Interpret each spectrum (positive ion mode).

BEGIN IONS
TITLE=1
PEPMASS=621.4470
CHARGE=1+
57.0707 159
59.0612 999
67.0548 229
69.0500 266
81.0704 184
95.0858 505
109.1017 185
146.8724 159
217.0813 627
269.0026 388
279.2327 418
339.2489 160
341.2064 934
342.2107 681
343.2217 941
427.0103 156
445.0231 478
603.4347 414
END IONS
Ion formula probably C35H61N2O7+. Elutes at 609 s.

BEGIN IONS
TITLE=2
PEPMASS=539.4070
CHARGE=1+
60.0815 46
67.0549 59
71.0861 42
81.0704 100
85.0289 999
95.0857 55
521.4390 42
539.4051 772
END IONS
Tentative formulas, best first: C28H60O7P+, score 0.51; C33H56NaO4+, score 0.36. If right, neutral C28H59O7P, [M+H]+. Under C28H60O7P+: fragment formulas: 95.0857 C7H11+, 85.0289 C4H5O2+, 81.0704 C6H9+, 71.0861 C5H11+, 67.0549 C5H7+. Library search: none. Elutes at 610 s.

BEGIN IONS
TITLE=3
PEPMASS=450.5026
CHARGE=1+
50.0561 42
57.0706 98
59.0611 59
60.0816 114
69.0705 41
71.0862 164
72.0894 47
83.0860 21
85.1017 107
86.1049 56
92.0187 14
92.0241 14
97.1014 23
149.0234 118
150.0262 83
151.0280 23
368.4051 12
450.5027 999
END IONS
Ion C31H64N+, likely [M]+ of C31H64N; structure open. Elutes at 610 s.
Annotated peaks: 57.0706 C4H9+ | 60.0816 C3H10N+ | 69.0705 C5H9+ | 71.0862 C5H11+ | 83.0860 C6H11+ | 85.1017 C6H13+ | 97.1014 C7H13+ | 450.5027 C31H64N+ (precursor)
Candidates for C31H64N [M]+, with the chance of each: CCCCCCCCC=CCCCCCCCCCCCCCCCCCC[N+](C)(C)C (in silico), p=0.09 | CCCCCCCCC=CCCCCCCCC[N+](C)(C)CCCCCCCCCCC (in silico), p=0.06 | none of these, p=0.85

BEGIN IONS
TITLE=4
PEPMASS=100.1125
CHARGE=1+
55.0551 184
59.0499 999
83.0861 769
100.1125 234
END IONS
The ion is C6H14N+. Elutes at 611 s.

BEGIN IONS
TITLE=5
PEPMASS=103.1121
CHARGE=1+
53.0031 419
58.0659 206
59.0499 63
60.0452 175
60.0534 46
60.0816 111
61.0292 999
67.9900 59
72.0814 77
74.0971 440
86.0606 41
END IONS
Low-mass fragments fit 74.0971 C4H12N+, 72.0814 C4H10N+. No formula scored well. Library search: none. Elutes at 611 s.

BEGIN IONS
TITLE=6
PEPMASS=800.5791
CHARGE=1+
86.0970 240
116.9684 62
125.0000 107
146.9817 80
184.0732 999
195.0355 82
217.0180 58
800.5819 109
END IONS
Ion formula probably C44H83NO9P+. Elutes at 611 s.
Annotated peaks: 86.0970 C5H12N+ | 125.0000 C2H6O4P+ | 184.0732 C5H15NO4P+ | 800.5819 C44H83NO9P+ (precursor)

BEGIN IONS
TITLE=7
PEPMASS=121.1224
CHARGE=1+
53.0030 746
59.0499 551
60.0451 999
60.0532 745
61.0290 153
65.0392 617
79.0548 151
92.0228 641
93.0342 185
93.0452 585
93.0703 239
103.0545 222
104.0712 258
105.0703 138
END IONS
No formula scored well. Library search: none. Elutes at 612 s.

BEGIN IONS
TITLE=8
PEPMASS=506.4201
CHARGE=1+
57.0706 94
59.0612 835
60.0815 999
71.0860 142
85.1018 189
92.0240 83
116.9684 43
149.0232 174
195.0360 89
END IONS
Ion formula probably C31H56NO4+. The call may need more than this one scan. Elutes at 613 s.
Annotated peaks: 57.0706 C4H9+ | 71.0860 C5H11+ | 85.1018 C6H13+ | 149.0232 C8H5O3+

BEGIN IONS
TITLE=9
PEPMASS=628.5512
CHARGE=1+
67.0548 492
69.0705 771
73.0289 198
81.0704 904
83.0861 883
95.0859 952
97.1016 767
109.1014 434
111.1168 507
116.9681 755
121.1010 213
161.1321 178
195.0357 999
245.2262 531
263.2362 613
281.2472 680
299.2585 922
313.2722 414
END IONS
Ion C37H74NO6+, likely [M+NH4]+ of C37H70O6; structure open. Elutes at 613 s.
Annotated peaks: 67.0548 C5H7+ | 69.0705 C5H9+ | 73.0289 C3H5O2+ | 81.0704 C6H9+ | 83.0861 C6H11+ | 95.0859 C7H11+ | 97.1016 C7H13+ | 109.1014 C8H13+ | 111.1168 C8H15+ | 121.1010 C9H13+ | 161.1321 C12H17+ | 245.2262 C18H29+ | 299.2585 C18H35O3+

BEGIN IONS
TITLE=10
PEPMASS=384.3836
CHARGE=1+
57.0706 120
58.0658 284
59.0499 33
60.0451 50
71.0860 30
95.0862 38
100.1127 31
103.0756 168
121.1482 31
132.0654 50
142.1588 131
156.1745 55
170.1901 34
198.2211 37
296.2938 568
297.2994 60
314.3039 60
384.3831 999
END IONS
The ion is C24H50NO2+. Elutes at 614 s.
Annotated peaks: 57.0706 C4H9+ | 58.0658 C3H8N+ | 59.0499 C3H7O+ | 60.0451 C2H6NO+ | 71.0860 C5H11+ | 95.0862 C7H11+ | 100.1127 C6H14N+ | 103.0756 C5H11O2+ | 142.1588 C9H20N+ | 156.1745 C10H22N+ | 170.1901 C11H24N+ | 384.3831 C24H50NO2+ (precursor)

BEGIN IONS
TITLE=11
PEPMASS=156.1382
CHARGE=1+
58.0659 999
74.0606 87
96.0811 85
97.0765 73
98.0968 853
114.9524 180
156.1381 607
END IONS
Tentatively Triacetonamine, CC1(C)CC(=O)CC(C)(C)N1 (C9H17NO, [M+H]+). Elutes at 616 s.
Annotated peaks: 58.0659 C3H8N+ | 74.0606 C3H8NO+ | 96.0811 C6H10N+ | 98.0968 C6H12N+ | 156.1381 C9H18NO+ (precursor)
Candidates for C9H17NO [M+H]+, with the chance of each: Triacetonamine, CC1(C)CC(=O)CC(C)(C)N1, p=0.66 | none of these, p=0.34

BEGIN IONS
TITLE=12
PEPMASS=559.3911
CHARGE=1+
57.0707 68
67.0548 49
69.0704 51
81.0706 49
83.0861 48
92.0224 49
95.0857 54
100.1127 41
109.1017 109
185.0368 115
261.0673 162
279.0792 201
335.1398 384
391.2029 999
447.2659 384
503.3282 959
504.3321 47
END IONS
Low-mass fragments fit 109.1017 C8H13+, 95.0857 C7H11+, 69.0704 C5H9+. No formula scored well. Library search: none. Elutes at 616 s.

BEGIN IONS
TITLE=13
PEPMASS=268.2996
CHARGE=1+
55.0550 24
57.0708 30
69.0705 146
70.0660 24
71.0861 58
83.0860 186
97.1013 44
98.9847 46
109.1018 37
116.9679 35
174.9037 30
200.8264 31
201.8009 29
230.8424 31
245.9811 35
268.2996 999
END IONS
Ion C18H38N+, likely [M+H]+ of C18H37N; structure open. Elutes at 617 s.
Annotated peaks: 55.0550 C4H7+ | 57.0708 C4H9+ | 69.0705 C5H9+ | 70.0660 C4H8N+ | 71.0861 C5H11+ | 83.0860 C6H11+ | 97.1013 C7H13+ | 109.1018 C8H13+ | 268.2996 C18H38N+ (precursor)
Candidates for C18H37N [M+H]+, with the chance of each: 2-dodecyl-6-methylpiperidine, CCCCCCCCCCCCC1CCCC(C)N1, p=0.25 | Oleylamine, CCCCCCCCC=CCCCCCCCCN, p=0.21 | none of these, p=0.54

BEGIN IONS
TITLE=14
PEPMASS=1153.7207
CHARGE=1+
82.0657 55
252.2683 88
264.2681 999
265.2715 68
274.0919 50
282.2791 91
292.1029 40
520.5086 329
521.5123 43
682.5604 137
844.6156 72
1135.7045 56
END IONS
The ion is C57H105N2O21+. Elutes at 617 s.

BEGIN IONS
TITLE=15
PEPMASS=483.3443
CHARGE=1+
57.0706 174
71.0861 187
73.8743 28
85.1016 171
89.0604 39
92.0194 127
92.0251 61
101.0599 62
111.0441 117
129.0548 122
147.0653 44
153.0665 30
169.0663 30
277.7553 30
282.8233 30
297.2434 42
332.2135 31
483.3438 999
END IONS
Ion C29H48NaO4+, likely [M+Na]+ of C29H48O4; structure open. This ion alone may not settle the call. Elutes at 617 s.
Annotated peaks: 57.0706 C4H9+ | 71.0861 C5H11+ | 85.1016 C6H13+ | 92.0251 C6H4O+• | 101.0599 C5H9O2+ | 111.0441 C6H7O2+ | 129.0548 C6H9O3+ | 147.0653 C6H11O4+ | 169.0663 C12H9O+ | 297.2434 C18H33O3+ | 483.3438 C29H48NaO4+ (precursor)

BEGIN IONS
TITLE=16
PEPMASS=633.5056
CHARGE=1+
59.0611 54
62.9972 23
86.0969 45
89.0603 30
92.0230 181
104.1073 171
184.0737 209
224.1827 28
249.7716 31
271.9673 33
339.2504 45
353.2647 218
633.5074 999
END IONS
Low-mass fragments fit 104.1073 C5H14NO+, 89.0603 C4H9O2+, 86.0969 C5H12N+. Possible markers: 104.1073 (choline). No formula scored well. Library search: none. Elutes at 618 s.

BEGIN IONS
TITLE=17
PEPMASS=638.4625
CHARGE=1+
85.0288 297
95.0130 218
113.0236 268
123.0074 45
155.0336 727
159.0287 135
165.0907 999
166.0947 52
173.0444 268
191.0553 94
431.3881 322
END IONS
Likely COC(=O)C1OC(Oc2c(C)c(C)c3c(c2C)CCC(C)(CCCC(C)CCCC(C)CCCC(C)C)O3)C(O)C(O)C1O or a close isomer (C36H60O8, [M+NH4]+). Elutes at 618 s.
Annotated peaks: 85.0288 C4H5O2+ | 95.0130 C5H3O2+ | 113.0236 C5H5O3+ | 155.0336 C7H7O4+ | 159.0287 C6H7O5+ | 165.0907 C10H13O2+ | 173.0444 C7H9O5+ | 191.0553 C7H11O6+
Candidates for C36H60O8 [M+NH4]+, with the chance of each: COC(=O)C1OC(Oc2c(C)c(C)c3c(c2C)CCC(C)(CCCC(C)CCCC(C)CCCC(C)C)O3)C(O)C(O)C1O, p=0.74 | none of these, p=0.26

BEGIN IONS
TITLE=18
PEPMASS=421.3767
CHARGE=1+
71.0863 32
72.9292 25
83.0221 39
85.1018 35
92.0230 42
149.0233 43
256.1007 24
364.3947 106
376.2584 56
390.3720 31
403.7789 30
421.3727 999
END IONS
Low-mass fragments fit 149.0233 C8H5O3+, 85.1018 C6H13+. Possible markers: 149.0233 (phthalate). No formula scored well. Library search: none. Elutes at 619 s.

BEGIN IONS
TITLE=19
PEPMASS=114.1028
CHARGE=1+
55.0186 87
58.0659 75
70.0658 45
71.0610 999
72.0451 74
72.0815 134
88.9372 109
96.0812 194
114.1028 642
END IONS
Ion C5H12N3+, likely [M+H]+ of C5H11N3; structure open. Elutes at 620 s.
Annotated peaks: 58.0659 C3H8N+ | 70.0658 C4H8N+ | 71.0610 C3H7N2+ | 72.0815 C4H10N+ | 114.1028 C5H12N3+ (precursor)

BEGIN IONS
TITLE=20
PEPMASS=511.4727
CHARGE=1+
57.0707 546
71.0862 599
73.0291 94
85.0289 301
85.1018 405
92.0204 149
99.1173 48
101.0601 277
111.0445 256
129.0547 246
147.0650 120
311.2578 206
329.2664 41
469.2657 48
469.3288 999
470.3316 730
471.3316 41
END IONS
The ion is C32H63O4+. Elutes at 623 s.
Annotated peaks: 57.0707 C4H9+ | 71.0862 C5H11+ | 73.0291 C3H5O2+ | 85.0289 C4H5O2+ | 85.1018 C6H13+ | 99.1173 C7H15+ | 101.0601 C5H9O2+ | 111.0445 C6H7O2+ | 129.0547 C6H9O3+ | 147.0650 C6H11O4+

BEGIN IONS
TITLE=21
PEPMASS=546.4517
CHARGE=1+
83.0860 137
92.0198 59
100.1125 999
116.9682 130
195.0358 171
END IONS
Tentative formulas, best first: C34H60NO4+, score 0.79. Under C34H60NO4+: fragments: 100.1125 C6H14N+, 83.0860 C6H11+. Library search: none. Elutes at 624 s.

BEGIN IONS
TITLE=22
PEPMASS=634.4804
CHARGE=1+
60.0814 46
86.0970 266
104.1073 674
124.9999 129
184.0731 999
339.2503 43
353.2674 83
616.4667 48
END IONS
Low-mass fragments fit 104.1073 C5H14NO+, 86.0970 C5H12N+. Possible markers: 104.1073 (choline). No formula scored well. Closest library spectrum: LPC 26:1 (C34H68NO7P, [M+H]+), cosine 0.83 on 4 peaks; too weak to name it. Elutes at 624 s.

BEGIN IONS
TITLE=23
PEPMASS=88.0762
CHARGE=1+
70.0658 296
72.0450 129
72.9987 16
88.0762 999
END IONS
Ion C4H10NO+, likely [M+H]+ of C4H9NO; structure open. Elutes at 625 s.
Annotated peaks: 70.0658 C4H8N+ | 72.0450 C3H6NO+ | 88.0762 C4H10NO+ (precursor)

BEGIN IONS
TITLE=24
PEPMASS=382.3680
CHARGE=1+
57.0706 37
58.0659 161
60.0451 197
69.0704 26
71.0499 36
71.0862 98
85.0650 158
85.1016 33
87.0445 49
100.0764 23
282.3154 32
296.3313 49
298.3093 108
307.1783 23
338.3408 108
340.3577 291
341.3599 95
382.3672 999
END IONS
Ion formula probably C24H48NO2+. Elutes at 627 s.
Annotated peaks: 57.0706 C4H9+ | 58.0659 C3H8N+ | 60.0451 C2H6NO+ | 69.0704 C5H9+ | 71.0499 C4H7O+ | 71.0862 C5H11+ | 85.0650 C5H9O+ | 85.1016 C6H13+ | 87.0445 C4H7O2+ | 100.0764 C5H10NO+ | 282.3154 C19H40N+ | 296.3313 C20H42N+ | 340.3577 C22H46NO+ | 382.3672 C24H48NO2+ (precursor)

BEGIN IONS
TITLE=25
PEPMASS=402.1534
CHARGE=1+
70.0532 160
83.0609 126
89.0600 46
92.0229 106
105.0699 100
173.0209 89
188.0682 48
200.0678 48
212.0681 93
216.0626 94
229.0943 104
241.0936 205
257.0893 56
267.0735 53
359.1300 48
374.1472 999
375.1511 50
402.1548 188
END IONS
Low-mass fragments fit 105.0699 C8H9+, 83.0609 C4H7N2+. No formula scored well. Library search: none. Elutes at 628 s.

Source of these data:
Organism: Homo sapiens
MS platform: Q-Exactive MS
Study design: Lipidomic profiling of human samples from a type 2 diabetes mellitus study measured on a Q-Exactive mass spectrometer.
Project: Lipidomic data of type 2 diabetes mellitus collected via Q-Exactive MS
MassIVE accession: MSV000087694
